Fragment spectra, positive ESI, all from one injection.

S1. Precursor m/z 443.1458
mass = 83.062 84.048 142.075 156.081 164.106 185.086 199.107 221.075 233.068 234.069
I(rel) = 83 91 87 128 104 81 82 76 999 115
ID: Tentatively Pyocyanin, C[n+]1c2ccccc2nc2c([O-])cccc21 (C13H10N2O, [2M+Na]+). This ion alone may not settle the call. (p = 0.63). Retention time: 0.8 min.
Annotated peaks: 83.062 C4H7N2+ | 156.081 C11H10N+ | 233.068 C13H10N2NaO+

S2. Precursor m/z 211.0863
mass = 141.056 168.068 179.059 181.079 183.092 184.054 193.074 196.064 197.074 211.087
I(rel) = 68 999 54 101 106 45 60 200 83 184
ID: C13H11N2O+; most likely C13H10N2O as [M+H]+. No structure assigned. This scan alone may not settle the call. (p = 0.80). Retention time: 0.8 min.
Ranked candidates: 0.19 Pyocyanin, C[n+]1c2ccccc2nc2c([O-])cccc21 as [M+H]+ | 0.11 1-Methoxyphenazine, COc1cccc2nc3ccccc3nc12 as [M+H]+ | 0.10 C[n+]1c2ccccc2nc2cc(O)ccc21 as [M]+ | 0.60 other
Annotated peaks: 183.092 C12H11N2+ (loss of CO) | 211.087 precursor

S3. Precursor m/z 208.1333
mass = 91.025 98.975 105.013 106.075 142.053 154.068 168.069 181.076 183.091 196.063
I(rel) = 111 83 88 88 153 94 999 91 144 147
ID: Tentative composition C12H18NO2+. This scan alone may not settle the call. Some main peaks are unassigned, so the spectrum may be mixed. Retention time: 2.6 min.

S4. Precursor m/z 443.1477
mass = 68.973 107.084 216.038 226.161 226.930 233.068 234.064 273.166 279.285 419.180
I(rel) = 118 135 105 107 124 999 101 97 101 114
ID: [2M+Na]+ of C13H10N2O, probably Pyocyanin, C[n+]1c2ccccc2nc2c([O-])cccc21. This ion alone may not settle the call. (p = 0.71). Retention time: 2.7 min.
Annotated peaks: 233.068 C13H10N2NaO+

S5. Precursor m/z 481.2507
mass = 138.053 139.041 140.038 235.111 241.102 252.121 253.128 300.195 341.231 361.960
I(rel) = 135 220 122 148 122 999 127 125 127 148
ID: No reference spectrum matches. No confident formula. Retention time: 3.4 min.

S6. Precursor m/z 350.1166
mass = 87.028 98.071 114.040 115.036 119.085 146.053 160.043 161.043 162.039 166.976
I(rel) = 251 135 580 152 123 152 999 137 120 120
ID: Tentatively Ampicillin, CC1(C)SC2C(NC(=O)C(N)c3ccccc3)C(=O)N2C1C(=O)O or a related isomer (C16H19N3O4S, [M+H]+). (p = 0.56). Retention time: 3.5 min.
Ranked candidates for C16H19N3O4S [M+H]+: 0.56 Ampicillin, CC1(C)SC2C(NC(=O)C(N)c3ccccc3)C(=O)N2C1C(=O)O | 0.05 CC1(C)SC(C2NC(=O)C(c3ccccc3)NC2=O)NC1C(=O)O | 0.39 other
Annotated peaks: 98.071 C4H8N3+ | 119.085 C9H11+ | 160.043 C6H10NO2S+ | 161.043 C10H9S+

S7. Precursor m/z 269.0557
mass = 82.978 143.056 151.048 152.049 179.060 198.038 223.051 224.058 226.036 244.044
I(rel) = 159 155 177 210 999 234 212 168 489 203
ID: Tentatively Phenazine-1,6-dicarboxylic acid, O=C(O)c1cccc2nc3c(C(=O)O)cccc3nc12 or a related isomer (C14H8N2O4, [M+H]+). Retention time: 4.3 min.

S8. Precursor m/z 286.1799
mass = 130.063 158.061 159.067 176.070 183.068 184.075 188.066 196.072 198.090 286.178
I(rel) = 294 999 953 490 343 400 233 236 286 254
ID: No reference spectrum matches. Formula candidates: C18H24NO2+ (51% of fragment height). The first would be C18H23NO2 as [M+H]+. Under C18H24NO2+: assigned ions: 198.090 C13H12NO+, 184.075 C12H10NO+, 176.070 C10H10NO2+, 158.061 C10H8NO+. Retention time: 5.8 min.

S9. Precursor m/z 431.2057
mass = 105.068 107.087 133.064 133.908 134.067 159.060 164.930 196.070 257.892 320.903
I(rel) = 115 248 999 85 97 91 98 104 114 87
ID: Tentative composition C24H31O7+. (p = 0.58). Retention time: 6.0 min.
Annotated peaks: 107.087 C8H11+ | 133.064 C9H9O+

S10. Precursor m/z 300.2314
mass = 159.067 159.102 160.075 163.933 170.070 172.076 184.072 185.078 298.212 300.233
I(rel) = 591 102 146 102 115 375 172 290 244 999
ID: Tentative composition C20H30NO+. This scan alone may not settle the call. Retention time: 7.1 min.

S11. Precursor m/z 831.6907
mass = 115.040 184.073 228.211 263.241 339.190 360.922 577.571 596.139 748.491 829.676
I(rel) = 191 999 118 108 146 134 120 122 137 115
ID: Tentative composition C47H96N2O7P+. Retention time: 7.1 min.
Annotated peaks: 115.040 C5H7O3+ | 184.073 C5H15NO4P+

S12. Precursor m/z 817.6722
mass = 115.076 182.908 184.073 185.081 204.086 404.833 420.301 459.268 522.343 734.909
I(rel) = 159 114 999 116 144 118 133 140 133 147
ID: A weak lead: PC O-38:2, C46H90NO7P, [M+NH4]+. This scan alone may not settle the call. (p = 0.68). Retention time: 7.5 min.
Annotated peaks: 115.076 C6H11O2+ | 184.073 C5H15NO4P+ | 185.081 C9H13O4+

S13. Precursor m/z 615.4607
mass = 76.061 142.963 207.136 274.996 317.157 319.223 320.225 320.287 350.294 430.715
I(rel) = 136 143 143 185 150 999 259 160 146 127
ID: Tentative composition C36H64NaO6+. The call may need more than this one scan. Some main peaks are unassigned, so the spectrum may be mixed. Retention time: 7.5 min.

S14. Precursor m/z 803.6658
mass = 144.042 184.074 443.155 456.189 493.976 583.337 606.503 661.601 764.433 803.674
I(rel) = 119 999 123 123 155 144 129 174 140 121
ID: Tentative composition C45H92N2O7P+. Retention time: 7.5 min.
Annotated peaks: 144.042 C2H11NO4P+

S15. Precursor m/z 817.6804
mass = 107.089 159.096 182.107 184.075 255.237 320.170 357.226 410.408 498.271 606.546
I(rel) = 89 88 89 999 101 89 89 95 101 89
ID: Tentative composition C46H94N2O7P+. (p = 0.88). Retention time: 7.6 min.
Annotated peaks: 606.546 C38H72NO4+

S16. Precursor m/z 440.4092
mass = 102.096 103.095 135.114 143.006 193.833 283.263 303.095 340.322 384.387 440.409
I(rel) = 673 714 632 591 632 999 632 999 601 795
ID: Tentative composition C27H54NO3+. Some main peaks are unassigned, so the spectrum may be mixed. Retention time: 7.9 min.

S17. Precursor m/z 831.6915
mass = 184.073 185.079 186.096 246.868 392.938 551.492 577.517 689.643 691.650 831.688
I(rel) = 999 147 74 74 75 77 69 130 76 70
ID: C47H96N2O7P+; most likely C47H92NO7P as [M+NH4]+. No structure assigned. (p = 0.74). Retention time: 8.0 min.
Annotated peaks: 184.073 C5H15NO4P+ | 831.688 precursor

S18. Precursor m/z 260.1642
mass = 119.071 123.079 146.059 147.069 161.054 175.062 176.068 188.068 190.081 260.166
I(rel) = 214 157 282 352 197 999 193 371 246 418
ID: Tentatively 2-heptyl-3-hydroxy-4(1H)-Quinolone, CCCCCCCc1nc2ccccc2c(O)c1O or a related isomer (C16H21NO2, [M+H]+). Likely class: Quinolines and derivatives. (p = 0.57). Retention time: 8.1 min.
Ranked candidates for C16H21NO2 [M+H]+: 0.43 2-heptyl-3-hydroxy-4(1H)-Quinolone, CCCCCCCc1nc2ccccc2c(O)c1O | 0.57 other
Annotated peaks: 146.059 C9H8NO+ | 260.166 precursor

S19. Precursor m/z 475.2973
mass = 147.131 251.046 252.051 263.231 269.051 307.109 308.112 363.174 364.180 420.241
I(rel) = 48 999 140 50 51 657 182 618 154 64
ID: Tentatively bis(2,4-ditert-butylphenyl) hydrogen phosphate, CC(C)(C)c1ccc(OP(=O)(O)Oc2ccc(C(C)(C)C)cc2C(C)(C)C)c(C(C)(C)C)c1 (C28H43O4P, [M+H]+). (p = 0.68). Retention time: 8.3 min.
Ranked candidates for C28H43O4P [M+H]+: 0.68 bis(2,4-ditert-butylphenyl) hydrogen phosphate, CC(C)(C)c1ccc(OP(=O)(O)Oc2ccc(C(C)(C)C)cc2C(C)(C)C)c(C(C)(C)C)c1 | 0.32 other
Annotated peaks: 251.046 C12H12O4P+ | 307.109 C16H20O4P+ | 363.174 C20H28O4P+

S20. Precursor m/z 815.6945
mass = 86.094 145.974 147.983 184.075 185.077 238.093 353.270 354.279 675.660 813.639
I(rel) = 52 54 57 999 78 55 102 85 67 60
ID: Probably SM 42:1;O2, C47H95N2O6P, as [M+H]+. (p = 0.74). Retention time: 8.4 min.
Annotated peaks: 184.075 C12H10NO+

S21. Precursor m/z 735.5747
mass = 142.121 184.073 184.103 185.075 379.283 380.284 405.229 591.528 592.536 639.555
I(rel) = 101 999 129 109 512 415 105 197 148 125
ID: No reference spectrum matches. No confident formula. Retention time: 8.5 min.

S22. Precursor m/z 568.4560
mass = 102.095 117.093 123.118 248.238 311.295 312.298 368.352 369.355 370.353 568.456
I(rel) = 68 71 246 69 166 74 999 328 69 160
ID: Tentative composition C33H62NO6+. This scan alone may not settle the call. (p = 0.76). Retention time: 8.5 min.
Annotated peaks: 123.118 C9H15+ | 248.238 C17H30N+ | 311.295 C20H39O2+ | 368.352 C23H46NO2+ | 568.456 precursor

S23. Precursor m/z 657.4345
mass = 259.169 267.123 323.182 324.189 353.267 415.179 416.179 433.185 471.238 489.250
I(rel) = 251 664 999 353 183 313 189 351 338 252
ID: Tentatively CC(C)(C)c1cc(CCC(=O)OCC(CO)(CO)COC(=O)CCc2cc(C(C)(C)C)c(O)c(C(C)(C)C)c2)cc(C(C)(C)C)c1O (C39H60O8, [M+H]+). (p = 0.60). Retention time: 8.5 min.
Ranked candidates for C39H60O8 [M+H]+: 0.60 CC(C)(C)c1cc(CCC(=O)OCC(CO)(CO)COC(=O)CCc2cc(C(C)(C)C)c(O)c(C(C)(C)C)c2)cc(C(C)(C)C)c1O | 0.07 CC(C)(C)c1cc(CCC(=O)OCC(C)(COC(=O)CCc2cc(C(C)(C)C)c(O)c(C(C)(C)C)c2)C(O)O)cc(C(C)(C)C)c1O | 0.33 other
Annotated peaks: 259.169 C17H23O2+ | 267.123 C14H19O5+ | 323.182 C25H23+ | 353.267 C21H37O4+ | 433.185 C23H29O8+ | 471.238 C27H35O7+ | 489.250 C27H37O8+

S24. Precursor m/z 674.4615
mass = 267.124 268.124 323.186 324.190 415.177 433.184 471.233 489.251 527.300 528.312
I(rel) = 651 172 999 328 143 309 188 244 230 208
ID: [M+NH4]+ of C39H60O8, probably CC(C)(C)c1cc(CCC(=O)OCC(CO)(CO)COC(=O)CCc2cc(C(C)(C)C)c(O)c(C(C)(C)C)c2)cc(C(C)(C)C)c1O. (p = 0.74). Retention time: 8.5 min.
Ranked candidates for C39H60O8 [M+NH4]+: 0.74 CC(C)(C)c1cc(CCC(=O)OCC(CO)(CO)COC(=O)CCc2cc(C(C)(C)C)c(O)c(C(C)(C)C)c2)cc(C(C)(C)C)c1O | 0.26 other
Annotated peaks: 267.124 C14H19O5+ | 323.186 C18H27O5+ | 433.184 C23H29O8+ | 489.251 C27H37O8+

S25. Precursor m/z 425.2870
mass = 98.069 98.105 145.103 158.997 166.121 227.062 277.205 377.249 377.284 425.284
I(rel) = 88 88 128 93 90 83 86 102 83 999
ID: Tentative composition C22H42NaO6+. This ion alone may not settle the call. Retention time: 8.6 min.

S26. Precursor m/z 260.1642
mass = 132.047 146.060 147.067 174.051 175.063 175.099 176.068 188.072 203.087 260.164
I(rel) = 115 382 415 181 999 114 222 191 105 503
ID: Tentatively 2-heptyl-3-hydroxy-4(1H)-Quinolone, CCCCCCCc1nc2ccccc2c(O)c1O (C16H21NO2, [M+H]+). (p = 0.57). Retention time: 8.6 min.
Ranked candidates for C16H21NO2 [M+H]+: 0.57 2-heptyl-3-hydroxy-4(1H)-Quinolone, CCCCCCCc1nc2ccccc2c(O)c1O | 0.43 other
Annotated peaks: 146.060 C9H8NO+ | 188.072 C11H10NO2+ (loss of C5H12) | 260.164 precursor

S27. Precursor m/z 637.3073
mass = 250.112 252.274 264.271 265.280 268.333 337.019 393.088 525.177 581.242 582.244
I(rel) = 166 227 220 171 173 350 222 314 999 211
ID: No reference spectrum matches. No confident formula. Mass differences fit C4H8 to 581.242. Retention time: 8.7 min.

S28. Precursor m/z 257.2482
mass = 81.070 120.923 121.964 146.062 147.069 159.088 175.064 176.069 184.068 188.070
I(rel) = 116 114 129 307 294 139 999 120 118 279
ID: Tentative composition C16H33O2+. This scan alone may not settle the call. Some main peaks are unassigned, so the spectrum may be mixed. Retention time: 8.9 min.

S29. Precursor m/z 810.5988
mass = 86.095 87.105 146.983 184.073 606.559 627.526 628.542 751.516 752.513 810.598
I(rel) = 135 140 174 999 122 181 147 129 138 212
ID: Probably PC 38:4, C46H84NO8P, as [M+H]+. (p = 0.74). Retention time: 9.1 min.
Annotated peaks: 146.983 C4H4O4P+ | 184.073 C5H15NO4P+ | 810.598 precursor

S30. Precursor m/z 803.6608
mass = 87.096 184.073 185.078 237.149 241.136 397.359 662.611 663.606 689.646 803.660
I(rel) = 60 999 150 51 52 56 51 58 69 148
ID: A weak lead: SM 40:1;O3, C45H91N2O7P, [M+H]+. (p = 0.57). Retention time: 9.2 min.
Annotated peaks: 184.073 C5H15NO4P+ | 237.149 C14H21O3+ | 662.611 C42H80NO4+

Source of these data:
Source given for the study: Homo sapiens
Acquired on: maXis
Preparation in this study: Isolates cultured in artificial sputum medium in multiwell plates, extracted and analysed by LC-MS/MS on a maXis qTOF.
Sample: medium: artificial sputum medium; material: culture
Dataset: CF Strains ASM Media
Accession: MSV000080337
